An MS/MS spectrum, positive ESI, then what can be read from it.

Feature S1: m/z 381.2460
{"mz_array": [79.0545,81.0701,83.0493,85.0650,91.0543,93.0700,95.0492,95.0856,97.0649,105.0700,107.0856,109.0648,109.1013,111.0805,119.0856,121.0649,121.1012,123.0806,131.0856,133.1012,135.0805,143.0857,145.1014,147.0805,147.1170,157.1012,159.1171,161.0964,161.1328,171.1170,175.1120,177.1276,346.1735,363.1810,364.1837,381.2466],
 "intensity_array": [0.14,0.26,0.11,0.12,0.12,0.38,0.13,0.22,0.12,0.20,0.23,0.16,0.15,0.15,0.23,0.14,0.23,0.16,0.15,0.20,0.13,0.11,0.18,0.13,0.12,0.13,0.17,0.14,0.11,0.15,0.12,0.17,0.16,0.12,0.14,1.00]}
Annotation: Tentative formulas, best first: C22H37O3S+ 0.37. By mass alone: 171.1170 C13H15+, 161.1328 C12H17+, 159.1171 C12H15+, 157.1012 C12H13+, 147.1170 C11H15+, 145.1014 C11H13+, 143.0857 C11H11+, 135.0805 C9H11O+, 133.1012 C10H13+, 131.0856 C10H11+, 123.0806 C8H11O+, 121.1012 C9H13+, 121.0649 C8H9O+, 119.0856 C9H11+, 111.0805 C7H11O+, 109.1013 C8H13+, 109.0648 C7H9O+, 107.0856 C8H11+, 105.0700 C8H9+, 97.0649 C6H9O+, 95.0856 C7H11+, 95.0492 C6H7O+, 93.0700 C7H9+, 91.0543 C7H7+, 85.0650 C5H9O+, 83.0493 C5H7O+, 81.0701 C6H9+, 79.0545 C6H7+. tR 488 s.

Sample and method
Source given for the study: environmental samples
MS platform: Q Exactive
Study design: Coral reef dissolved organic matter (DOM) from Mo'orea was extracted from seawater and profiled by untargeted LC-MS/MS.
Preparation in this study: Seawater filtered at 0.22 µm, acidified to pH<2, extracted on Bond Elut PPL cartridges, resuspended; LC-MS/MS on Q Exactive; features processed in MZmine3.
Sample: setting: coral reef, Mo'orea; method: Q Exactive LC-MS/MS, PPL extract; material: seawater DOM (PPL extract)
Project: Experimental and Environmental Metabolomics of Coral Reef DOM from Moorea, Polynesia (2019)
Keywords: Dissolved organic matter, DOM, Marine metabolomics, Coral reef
